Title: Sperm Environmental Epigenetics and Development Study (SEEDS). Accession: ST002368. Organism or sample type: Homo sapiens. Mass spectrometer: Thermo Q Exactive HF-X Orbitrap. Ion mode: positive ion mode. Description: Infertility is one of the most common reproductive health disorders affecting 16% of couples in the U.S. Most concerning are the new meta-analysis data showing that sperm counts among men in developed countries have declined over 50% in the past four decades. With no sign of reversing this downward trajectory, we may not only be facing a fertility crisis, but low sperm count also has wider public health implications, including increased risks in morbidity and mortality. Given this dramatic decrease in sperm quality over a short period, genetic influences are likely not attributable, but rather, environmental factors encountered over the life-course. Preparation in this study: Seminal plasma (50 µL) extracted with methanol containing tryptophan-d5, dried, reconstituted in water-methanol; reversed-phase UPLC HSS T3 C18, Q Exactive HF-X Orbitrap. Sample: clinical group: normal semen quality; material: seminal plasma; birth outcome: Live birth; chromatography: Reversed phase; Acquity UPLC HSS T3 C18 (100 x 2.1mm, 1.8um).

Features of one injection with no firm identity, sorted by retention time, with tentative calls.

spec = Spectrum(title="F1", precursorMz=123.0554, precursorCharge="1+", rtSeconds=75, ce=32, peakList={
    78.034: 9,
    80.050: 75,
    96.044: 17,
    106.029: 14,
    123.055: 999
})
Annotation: Likely Nicotinamide, NC(=O)c1cccnc1 (C6H6N2O, [M+H]+). Class: Pyridines and derivatives.
Candidates for C6H6N2O [M+H]+, with the chance of each: Nicotinamide, NC(=O)c1cccnc1, p=0.90; not listed, p=0.10
Peaks: 123.055: C6H7N2O+ (precursor); 106.029: C6H4NO+ loss of NH3; 96.044: C5H6NO+ loss of HCN; 80.050: C5H6N+ loss of HNCO; 78.034: C5H4N+ loss of CH3NO

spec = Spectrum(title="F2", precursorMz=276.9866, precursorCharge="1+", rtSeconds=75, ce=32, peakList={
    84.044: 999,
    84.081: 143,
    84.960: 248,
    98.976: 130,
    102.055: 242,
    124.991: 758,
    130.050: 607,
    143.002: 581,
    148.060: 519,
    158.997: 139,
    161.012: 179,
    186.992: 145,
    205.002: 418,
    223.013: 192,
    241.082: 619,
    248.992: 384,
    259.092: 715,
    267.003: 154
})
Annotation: Probably not a sample metabolite as such: calcium adduct ion, CaC7H9O9+. This scan alone may not settle the call. The spectrum may be mixed.

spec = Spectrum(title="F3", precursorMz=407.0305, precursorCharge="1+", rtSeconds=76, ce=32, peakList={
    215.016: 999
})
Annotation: Formula candidates: C14H16ClN2O8S+ (93% of fragment height). The spectrum may be mixed.

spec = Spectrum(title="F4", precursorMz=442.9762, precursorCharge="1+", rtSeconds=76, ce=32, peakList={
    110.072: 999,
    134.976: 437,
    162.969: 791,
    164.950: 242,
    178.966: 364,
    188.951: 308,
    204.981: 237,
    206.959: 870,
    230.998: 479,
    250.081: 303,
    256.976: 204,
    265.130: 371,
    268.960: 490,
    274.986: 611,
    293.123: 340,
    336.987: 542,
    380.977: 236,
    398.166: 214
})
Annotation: Reads as inorganic or metal-containing ion.

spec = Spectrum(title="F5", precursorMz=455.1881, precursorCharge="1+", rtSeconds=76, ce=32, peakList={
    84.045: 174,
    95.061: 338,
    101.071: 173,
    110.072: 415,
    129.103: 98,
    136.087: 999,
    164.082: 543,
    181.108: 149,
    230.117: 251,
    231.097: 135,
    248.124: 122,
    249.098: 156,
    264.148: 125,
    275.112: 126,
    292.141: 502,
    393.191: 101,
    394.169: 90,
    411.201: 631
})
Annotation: Tentative composition C18H27N6O8+.
Peaks: 292.141: C13H18N5O3+; 264.148: C14H20N2O3+•; 248.124: C9H18N3O5+; 231.097: C7H13N5O4+•; 181.108: C8H13N4O+; 164.082: C8H10N3O+; 136.087: C7H10N3+; 129.103: C6H13N2O+; 110.072: C5H8N3+; 101.071: C4H9N2O+; 95.061: C5H7N2+; 84.045: C4H6NO+

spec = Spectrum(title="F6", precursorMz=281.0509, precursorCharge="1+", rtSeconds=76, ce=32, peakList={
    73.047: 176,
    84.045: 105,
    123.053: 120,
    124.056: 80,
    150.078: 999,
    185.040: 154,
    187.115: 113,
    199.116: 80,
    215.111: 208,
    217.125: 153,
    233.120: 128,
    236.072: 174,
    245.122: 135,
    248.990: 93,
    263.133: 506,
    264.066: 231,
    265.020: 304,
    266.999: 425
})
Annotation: Reads as siloxane background ion. This scan alone may not settle the call. The spectrum may be mixed.

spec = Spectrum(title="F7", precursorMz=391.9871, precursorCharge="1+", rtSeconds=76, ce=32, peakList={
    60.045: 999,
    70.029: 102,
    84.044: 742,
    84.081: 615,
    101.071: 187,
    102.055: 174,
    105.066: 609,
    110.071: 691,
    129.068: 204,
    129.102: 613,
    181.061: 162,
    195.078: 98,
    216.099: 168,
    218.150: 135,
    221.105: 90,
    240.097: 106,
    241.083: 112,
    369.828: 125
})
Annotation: Low-mass fragments fit 129.102 C6H13N2O+, 110.071 C5H8N3+, 105.066 C3H9N2O2+, 102.055 C4H8NO2+, 101.071 C4H9N2O+, 84.081 C5H10N+, 84.044 C4H6NO+, 70.029 C3H4NO+, 60.045 C2H6NO+. Possible markers: 110.071 (histidine immonium), 84.081 (lysine or pipecolate immonium), 84.044 (glutamate or glutamine fragment). The spectrum may be mixed.

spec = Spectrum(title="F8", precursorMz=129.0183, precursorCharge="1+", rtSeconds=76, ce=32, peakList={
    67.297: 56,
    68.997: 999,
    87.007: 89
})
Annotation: Ion formula C5H5O4+; adduct and structure open.
Candidates for C5H4O4 [M+H]+, with the chance of each: 4,5-dihydroxypyran-2-one, O=c1cc(O)c(O)co1, p=0.12; 2-methylidene-1,3-dioxane-4,6-dione, C=C1OC(=O)CC(=O)O1, p=0.04; O=C1C=C(O)OC(=O)C1 (in silico), p=0.04; 1,4-dioxepine-5,7-dione, O=C1CC(=O)OC=CO1, p=0.03; not listed, p=0.77
Peaks: 87.007: C3H3O3+ loss of C2H2O; 68.997: C3HO2+ loss of C2H4O2

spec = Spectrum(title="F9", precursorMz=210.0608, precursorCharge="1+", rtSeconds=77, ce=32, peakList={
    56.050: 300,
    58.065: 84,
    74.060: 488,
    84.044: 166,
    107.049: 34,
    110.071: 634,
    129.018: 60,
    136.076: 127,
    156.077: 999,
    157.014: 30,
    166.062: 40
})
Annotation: Ion formula C6H12NO7+; adduct and structure open. Some main peaks are unassigned, so the spectrum may be mixed. The spectrum may be mixed.

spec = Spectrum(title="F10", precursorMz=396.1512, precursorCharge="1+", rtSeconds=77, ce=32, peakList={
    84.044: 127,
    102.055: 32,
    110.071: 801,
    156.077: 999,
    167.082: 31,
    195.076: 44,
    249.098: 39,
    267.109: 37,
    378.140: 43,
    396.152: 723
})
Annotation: Tentatively NC(CCC(=O)O)C(=O)NC(CCC(=O)O)C(=O)NC(Cc1cnc[nH]1)C(=O)O or a related isomer (C16H23N5O8, [M+H-H2O]+). Class: Polypeptides.
Candidates, with the chance of each: NC(CCC(=O)O)C(=O)NC(CCC(=O)O)C(=O)NC(Cc1cnc[nH]1)C(=O)O as [M+H-H2O]+, p=0.30; O=C(O)CCC(NC(=O)C1CCC(=O)N1)C(=O)NC(Cc1cnc[nH]1)C(=O)O as [M+H]+ (in silico), p=0.09; not listed, p=0.61
Peaks: 396.152: C16H22N5O7+ (precursor); 378.140: C16H20N5O6+ loss of H2O; 195.076: C9H11N2O3+; 156.077: C6H10N3O2+; 110.071: C5H8N3+; 84.044: C4H6NO+

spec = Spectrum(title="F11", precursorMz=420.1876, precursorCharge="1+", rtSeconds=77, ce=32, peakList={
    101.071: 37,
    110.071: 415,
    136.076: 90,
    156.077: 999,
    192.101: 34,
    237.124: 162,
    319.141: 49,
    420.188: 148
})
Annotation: Tentatively CC(O)C(N)C(=O)NC(Cc1ccc(O)cc1)C(=O)NC(Cc1cnc[nH]1)C(=O)O or a related isomer (C19H25N5O6, [M+H]+). Class: Polypeptides.
Candidates for C19H25N5O6 [M+H]+, with the chance of each: CC(O)C(N)C(=O)NC(Cc1ccc(O)cc1)C(=O)NC(Cc1cnc[nH]1)C(=O)O, p=0.53; not listed, p=0.47
Peaks: 420.188: C19H26N5O6+ (precursor); 319.141: C15H19N4O4+; 237.124: C12H17N2O3+; 156.077: C6H10N3O2+; 136.076: C8H10NO+; 110.071: C5H8N3+

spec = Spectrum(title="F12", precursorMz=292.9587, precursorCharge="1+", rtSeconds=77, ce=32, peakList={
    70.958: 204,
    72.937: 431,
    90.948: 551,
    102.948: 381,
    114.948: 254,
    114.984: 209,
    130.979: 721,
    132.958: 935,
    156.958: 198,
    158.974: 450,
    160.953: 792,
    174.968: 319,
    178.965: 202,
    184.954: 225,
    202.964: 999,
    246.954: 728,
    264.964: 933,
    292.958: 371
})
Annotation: Reads as inorganic or metal-containing ion.

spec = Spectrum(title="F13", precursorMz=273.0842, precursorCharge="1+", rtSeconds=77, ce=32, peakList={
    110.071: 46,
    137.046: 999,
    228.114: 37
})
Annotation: Tentative composition C10H9N8O2+.
Peaks: 137.046: C5H5N4O+

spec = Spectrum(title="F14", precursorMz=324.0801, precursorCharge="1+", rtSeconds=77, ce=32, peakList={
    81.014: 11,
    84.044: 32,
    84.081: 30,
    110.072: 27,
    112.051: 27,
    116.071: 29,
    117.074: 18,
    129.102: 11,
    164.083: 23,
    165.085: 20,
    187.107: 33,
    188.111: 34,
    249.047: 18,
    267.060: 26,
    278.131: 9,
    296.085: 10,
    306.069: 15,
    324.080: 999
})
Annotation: Ion formula C11H15N3NaO7+; adduct and structure open. This ion alone may not settle the call.
Peaks: 324.080: C11H15N3NaO7+ (precursor); 306.069: C11H13N3NaO6+ loss of H2O; 296.085: C10H15N3NaO6+ loss of CO; 267.060: C9H12N2NaO6+ loss of C2H3NO; 187.107: C8H15N2O3+; 164.083: C10H12O2+•; 129.102: C6H13N2O+; 116.071: C5H10NO2+; 112.051: C4H6N3O+; 110.072: C5H8N3+; 84.081: C5H10N+; 84.044: C4H6NO+

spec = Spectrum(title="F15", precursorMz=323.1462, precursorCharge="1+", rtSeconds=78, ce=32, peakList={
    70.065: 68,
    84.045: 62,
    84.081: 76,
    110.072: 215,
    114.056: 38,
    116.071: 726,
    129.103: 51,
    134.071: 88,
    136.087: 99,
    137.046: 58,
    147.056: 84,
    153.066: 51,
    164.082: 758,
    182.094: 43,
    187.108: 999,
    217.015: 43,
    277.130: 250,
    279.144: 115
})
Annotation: Tentative composition C13H19N6O4+. This ion alone may not settle the call.
Peaks: 187.108: C8H15N2O3+; 164.082: C8H10N3O+; 153.066: C7H9N2O2+; 147.056: C8H7N2O+; 137.046: C5H5N4O+; 136.087: C7H10N3+; 134.071: C7H8N3+; 129.103: C6H13N2O+; 116.071: C5H10NO2+; 110.072: C5H8N3+; 84.081: C5H10N+; 84.045: C4H6NO+; 70.065: C4H8N+

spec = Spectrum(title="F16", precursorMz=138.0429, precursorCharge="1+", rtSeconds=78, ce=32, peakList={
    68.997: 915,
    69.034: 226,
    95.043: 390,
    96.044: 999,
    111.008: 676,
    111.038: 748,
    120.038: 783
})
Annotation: Low-mass fragments fit 96.044 C5H6NO+, 69.034 C4H5O+. The spectrum may be mixed.

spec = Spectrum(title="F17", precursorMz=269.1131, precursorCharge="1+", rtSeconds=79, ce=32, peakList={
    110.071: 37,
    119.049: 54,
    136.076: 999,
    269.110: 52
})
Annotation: Tentatively Tyrosyl-Serine, NC(Cc1ccc(O)cc1)C(=O)NC(CO)C(=O)O or a related isomer (C12H16N2O5, [M+H]+). Class: Carboxylic acids and derivatives.
Candidates for C12H16N2O5 [M+H]+, with the chance of each: Tyrosyl-Serine, NC(Cc1ccc(O)cc1)C(=O)NC(CO)C(=O)O, p=0.56; NC(COC(=O)C(N)Cc1ccc(O)cc1)C(=O)O, p=0.03; not listed, p=0.41
Peaks: 136.076: C8H10NO+; 119.049: C8H7O+

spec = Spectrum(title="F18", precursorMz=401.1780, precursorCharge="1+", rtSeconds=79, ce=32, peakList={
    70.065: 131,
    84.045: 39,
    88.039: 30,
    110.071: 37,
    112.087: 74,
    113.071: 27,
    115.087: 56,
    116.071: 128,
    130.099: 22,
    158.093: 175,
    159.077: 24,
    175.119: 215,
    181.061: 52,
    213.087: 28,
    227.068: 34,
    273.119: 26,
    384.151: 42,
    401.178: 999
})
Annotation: Tentatively NC(N)=NCCCC(NC(=O)C(CC(=O)O)NC(=O)C1CCC(=O)N1)C(=O)O or a related isomer (C15H24N6O7, [M+H]+).
Candidates for C15H24N6O7 [M+H]+, with the chance of each: NC(N)=NCCCC(NC(=O)C(CC(=O)O)NC(=O)C1CCC(=O)N1)C(=O)O, p=0.28; NC(N)=NCCCC(NC(=O)CC(NC(=O)C1CCC(=O)N1)C(=O)O)C(=O)O (in silico), p=0.05; not listed, p=0.67
Peaks: 401.178: C15H25N6O7+ (precursor); 384.151: C15H22N5O7+ loss of NH3; 273.119: C10H17N4O5+; 181.061: C8H9N2O3+; 175.119: C6H15N4O2+; 159.077: C6H11N2O3+; 158.093: C6H12N3O2+; 116.071: C5H10NO2+; 115.087: C5H11N2O+; 113.071: C5H9N2O+; 112.087: C5H10N3+; 110.071: C5H8N3+; 88.039: C3H6NO2+; 84.045: C4H6NO+; 70.065: C4H8N+

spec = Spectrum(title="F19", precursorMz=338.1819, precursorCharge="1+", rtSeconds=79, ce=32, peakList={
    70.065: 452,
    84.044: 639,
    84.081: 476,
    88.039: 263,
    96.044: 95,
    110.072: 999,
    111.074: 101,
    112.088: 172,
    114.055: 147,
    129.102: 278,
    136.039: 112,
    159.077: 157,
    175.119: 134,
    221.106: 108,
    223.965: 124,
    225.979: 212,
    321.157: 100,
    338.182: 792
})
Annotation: Tentative composition C15H24N5O4+.
Peaks: 338.182: C15H24N5O4+ (precursor); 321.157: C15H21N4O4+ loss of NH3; 175.119: C6H15N4O2+; 159.077: C6H11N2O3+; 136.039: C7H6NO2+; 129.102: C6H13N2O+; 114.055: C5H8NO2+; 112.088: C5H10N3+; 110.072: C5H8N3+; 96.044: C5H6NO+; 88.039: C3H6NO2+; 84.081: C5H10N+; 84.044: C4H6NO+; 70.065: C4H8N+

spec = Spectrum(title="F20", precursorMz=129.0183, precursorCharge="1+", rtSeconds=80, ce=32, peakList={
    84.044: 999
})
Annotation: Ion formula C5H5O4+; adduct and structure open. This ion alone may not settle the call. Some main peaks are unassigned, so the spectrum may be mixed.

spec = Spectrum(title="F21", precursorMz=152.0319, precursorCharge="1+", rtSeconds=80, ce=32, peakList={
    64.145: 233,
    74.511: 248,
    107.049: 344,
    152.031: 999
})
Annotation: Tentative composition C5H7NNaO3+. This ion alone may not settle the call.

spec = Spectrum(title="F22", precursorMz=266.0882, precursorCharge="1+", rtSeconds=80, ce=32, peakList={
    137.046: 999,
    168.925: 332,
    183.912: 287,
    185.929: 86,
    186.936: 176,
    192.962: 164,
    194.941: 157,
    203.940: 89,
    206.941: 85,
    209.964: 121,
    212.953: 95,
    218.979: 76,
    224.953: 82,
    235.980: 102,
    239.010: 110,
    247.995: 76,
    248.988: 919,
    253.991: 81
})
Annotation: Mass differences fit C5H7NO3 to 137.046. Low-mass fragments fit 137.046 C5H5N4O+.

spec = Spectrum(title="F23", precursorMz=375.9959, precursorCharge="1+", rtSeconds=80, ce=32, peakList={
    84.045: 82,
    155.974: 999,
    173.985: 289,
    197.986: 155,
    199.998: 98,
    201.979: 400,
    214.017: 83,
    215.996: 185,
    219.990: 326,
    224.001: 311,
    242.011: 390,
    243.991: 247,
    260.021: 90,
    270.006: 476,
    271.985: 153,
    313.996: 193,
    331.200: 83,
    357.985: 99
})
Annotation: Low-mass fragments fit 84.045 C4H6NO+. Formula candidates: C10H13NNaO9P2+ (94% of fragment height).

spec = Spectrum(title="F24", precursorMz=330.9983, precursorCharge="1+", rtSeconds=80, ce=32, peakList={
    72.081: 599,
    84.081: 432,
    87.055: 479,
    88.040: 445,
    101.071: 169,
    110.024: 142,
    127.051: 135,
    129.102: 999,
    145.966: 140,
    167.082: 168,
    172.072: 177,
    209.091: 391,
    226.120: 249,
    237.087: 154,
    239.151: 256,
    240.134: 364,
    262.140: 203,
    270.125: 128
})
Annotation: Reads as inorganic or metal-containing ion. This scan alone may not settle the call. The spectrum may be mixed.

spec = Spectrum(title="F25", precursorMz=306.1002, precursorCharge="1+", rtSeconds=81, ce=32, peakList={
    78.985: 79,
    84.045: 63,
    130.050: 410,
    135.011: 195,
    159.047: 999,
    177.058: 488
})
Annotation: Mass differences fit C5H7NO3 to 177.058. Formula candidates: C12H20NO6S+ (97% of fragment height). The first would be C12H19NO6S as [M+H]+. If C12H20NO6S+: fragments: 177.058 C7H13O3S+, 159.047 C7H11O2S+, 135.011 C4H7O3S+, 130.050 C5H8NO3+, 84.045 C4H6NO+, 78.985 CH3O2S+.
